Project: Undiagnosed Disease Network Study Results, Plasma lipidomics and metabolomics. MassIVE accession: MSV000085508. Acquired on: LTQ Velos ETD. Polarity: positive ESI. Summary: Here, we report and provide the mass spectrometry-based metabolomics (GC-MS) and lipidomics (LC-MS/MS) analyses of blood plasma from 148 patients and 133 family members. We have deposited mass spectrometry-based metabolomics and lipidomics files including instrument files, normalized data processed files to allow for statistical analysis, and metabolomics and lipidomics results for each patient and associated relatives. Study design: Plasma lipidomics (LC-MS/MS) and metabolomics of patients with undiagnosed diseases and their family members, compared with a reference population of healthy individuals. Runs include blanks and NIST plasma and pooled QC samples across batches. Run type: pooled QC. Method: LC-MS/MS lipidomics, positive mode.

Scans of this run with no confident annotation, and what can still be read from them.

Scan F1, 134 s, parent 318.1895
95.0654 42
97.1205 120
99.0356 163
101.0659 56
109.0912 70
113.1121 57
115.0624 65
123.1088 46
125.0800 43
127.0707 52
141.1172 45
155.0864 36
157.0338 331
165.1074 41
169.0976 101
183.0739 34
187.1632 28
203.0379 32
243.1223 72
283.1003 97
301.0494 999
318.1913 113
Composition C15H28NO6+; not identified further. A better scan would help confirm this. Much of the strong signal is not assigned to this ion.

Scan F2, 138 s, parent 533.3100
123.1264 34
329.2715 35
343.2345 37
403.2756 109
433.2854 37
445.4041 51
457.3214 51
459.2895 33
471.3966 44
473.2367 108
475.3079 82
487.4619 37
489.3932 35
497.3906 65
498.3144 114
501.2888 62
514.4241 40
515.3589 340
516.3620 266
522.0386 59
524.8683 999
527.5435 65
Ion formula probably C30H45O8+. A better scan would help confirm this. Much of the strong signal is not assigned to this ion.

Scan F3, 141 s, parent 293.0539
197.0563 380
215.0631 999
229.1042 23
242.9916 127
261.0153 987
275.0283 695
Likely inorganic or metal-containing ion. A better scan would help confirm this. (p = 0.78)

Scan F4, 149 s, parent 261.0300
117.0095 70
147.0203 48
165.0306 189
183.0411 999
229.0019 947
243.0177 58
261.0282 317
Likely metal adduct ion. (p = 0.72)

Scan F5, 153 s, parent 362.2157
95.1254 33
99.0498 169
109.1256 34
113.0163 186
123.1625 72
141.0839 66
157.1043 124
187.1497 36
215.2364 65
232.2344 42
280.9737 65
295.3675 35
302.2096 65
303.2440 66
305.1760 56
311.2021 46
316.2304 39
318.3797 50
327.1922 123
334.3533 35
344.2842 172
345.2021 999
Composition C17H32NO7+; not identified further. A better scan would help confirm this.

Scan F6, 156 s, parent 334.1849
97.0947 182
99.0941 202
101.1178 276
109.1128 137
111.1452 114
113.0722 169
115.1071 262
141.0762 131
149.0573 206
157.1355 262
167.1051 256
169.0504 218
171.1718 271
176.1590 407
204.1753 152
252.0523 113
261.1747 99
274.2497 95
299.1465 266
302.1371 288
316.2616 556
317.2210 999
By mass alone: 141.0762 C5H9N4O+.

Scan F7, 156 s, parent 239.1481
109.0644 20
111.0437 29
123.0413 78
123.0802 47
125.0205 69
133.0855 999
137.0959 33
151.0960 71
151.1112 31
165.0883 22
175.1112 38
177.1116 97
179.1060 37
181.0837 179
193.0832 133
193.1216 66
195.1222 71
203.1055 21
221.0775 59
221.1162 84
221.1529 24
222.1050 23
Likely pentaethylene glycol, OCCOCCOCCOCCOCCO (C10H22O6, [M+H]+). Likely class: Organooxygen compounds. (p = 0.87).
Possible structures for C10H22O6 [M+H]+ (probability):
- pentaethylene glycol, OCCOCCOCCOCCOCCO 0.87
- not listed 0.13
Assigned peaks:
- 195.1222 = C8H19O5+
- 177.1116 = C8H17O4+ (*CCOCCOCCOCCO)
- 151.0960 = C6H15O4+ (*OCCOCCOCCO)
- 133.0855 = C6H13O3+ (*CCOCCOCCO)
- 123.0802 = C8H11O+

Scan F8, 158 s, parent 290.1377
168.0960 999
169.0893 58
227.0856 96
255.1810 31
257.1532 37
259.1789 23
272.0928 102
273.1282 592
Ion formula probably C16H20NO4+. A better scan would help confirm this.

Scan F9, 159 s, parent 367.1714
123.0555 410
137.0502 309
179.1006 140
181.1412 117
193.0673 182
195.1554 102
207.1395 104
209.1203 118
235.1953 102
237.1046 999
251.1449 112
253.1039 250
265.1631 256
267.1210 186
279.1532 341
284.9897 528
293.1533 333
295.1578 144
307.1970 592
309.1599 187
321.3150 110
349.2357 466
Ion formula probably C17H28NaO7+. A better scan would help confirm this. Much of the strong signal is not assigned to this ion.

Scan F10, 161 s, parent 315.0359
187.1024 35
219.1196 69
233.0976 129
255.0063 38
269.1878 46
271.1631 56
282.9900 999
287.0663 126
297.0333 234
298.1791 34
Likely inorganic or metal-containing ion. A better scan would help confirm this. (p = 0.77)

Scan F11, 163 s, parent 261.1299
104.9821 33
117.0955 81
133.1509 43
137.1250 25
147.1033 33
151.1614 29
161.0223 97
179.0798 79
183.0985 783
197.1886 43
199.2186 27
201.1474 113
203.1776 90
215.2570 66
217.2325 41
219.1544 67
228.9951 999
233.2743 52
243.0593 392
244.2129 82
Composition C10H22NaO6+; not identified further. Another ion of the same compound would help confirm this.

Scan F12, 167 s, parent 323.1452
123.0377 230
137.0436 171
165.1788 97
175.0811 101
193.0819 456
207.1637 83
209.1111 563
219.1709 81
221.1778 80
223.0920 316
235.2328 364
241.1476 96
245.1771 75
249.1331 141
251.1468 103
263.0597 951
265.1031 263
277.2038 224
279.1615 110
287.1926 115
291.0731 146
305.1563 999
Ion formula probably C15H24NaO6+. A better scan would help confirm this.

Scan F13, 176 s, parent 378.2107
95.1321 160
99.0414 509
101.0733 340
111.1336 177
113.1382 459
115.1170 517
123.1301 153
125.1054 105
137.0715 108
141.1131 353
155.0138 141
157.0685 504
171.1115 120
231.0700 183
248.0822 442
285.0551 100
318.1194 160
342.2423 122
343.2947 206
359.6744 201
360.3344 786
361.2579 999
By mass alone: 141.1131 C6H13N4+.

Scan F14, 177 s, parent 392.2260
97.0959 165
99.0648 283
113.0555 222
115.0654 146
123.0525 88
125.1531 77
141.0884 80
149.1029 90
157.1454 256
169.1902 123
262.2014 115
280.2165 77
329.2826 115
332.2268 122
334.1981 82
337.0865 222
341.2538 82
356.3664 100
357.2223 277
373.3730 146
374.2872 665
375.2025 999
Ion formula probably C19H30N5O4+. A better scan would help confirm this.

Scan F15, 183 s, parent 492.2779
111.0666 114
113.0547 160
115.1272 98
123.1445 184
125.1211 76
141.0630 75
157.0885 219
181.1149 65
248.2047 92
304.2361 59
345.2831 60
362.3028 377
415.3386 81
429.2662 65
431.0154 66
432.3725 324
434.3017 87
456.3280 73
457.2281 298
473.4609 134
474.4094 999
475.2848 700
Composition C23H42NO10+; not identified further. A better scan would help confirm this.

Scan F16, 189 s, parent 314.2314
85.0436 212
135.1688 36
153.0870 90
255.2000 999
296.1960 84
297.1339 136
Ion formula probably C17H32NO4+. A better scan would help confirm this.

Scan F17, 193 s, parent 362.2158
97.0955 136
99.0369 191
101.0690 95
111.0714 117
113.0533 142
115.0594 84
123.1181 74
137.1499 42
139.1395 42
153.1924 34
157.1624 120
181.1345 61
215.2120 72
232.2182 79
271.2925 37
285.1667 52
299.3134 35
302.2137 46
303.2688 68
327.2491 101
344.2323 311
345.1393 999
Composition C17H32NO7+; not identified further. A better scan would help confirm this. Much of the strong signal is not assigned to this ion.

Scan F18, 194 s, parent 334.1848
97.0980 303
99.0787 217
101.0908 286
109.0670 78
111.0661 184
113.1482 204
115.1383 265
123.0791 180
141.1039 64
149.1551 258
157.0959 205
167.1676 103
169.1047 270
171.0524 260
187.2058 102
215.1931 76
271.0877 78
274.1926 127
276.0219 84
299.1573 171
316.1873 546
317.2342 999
Composition C15H28NO7+; not identified further. A better scan would help confirm this. Much of the strong signal is not assigned to this ion.

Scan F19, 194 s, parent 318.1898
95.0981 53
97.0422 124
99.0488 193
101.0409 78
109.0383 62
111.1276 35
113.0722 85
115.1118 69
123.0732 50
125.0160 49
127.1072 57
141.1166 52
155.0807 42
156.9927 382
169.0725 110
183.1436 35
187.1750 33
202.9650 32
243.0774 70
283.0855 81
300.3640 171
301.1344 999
Composition C15H28NO6+; not identified further. A better scan would help confirm this. Much of the strong signal is not assigned to this ion.

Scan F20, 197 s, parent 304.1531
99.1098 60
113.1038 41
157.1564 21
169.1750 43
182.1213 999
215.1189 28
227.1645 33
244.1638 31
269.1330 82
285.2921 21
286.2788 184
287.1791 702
Ion formula probably C17H22NO4+.

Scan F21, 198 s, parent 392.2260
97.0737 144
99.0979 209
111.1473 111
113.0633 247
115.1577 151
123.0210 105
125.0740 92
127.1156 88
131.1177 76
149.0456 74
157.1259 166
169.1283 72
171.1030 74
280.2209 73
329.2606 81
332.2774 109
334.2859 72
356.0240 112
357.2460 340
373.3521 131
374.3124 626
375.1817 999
By mass alone: 149.0456 C6H5N4O+, 131.1177 C6H15N2O+.

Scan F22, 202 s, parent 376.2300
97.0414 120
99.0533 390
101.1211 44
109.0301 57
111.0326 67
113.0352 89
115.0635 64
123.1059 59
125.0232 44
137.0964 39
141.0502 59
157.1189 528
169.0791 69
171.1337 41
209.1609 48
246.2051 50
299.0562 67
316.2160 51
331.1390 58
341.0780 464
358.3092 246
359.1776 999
Ion formula probably C18H34NO7+. A better scan would help confirm this. Much of the strong signal is not assigned to this ion.
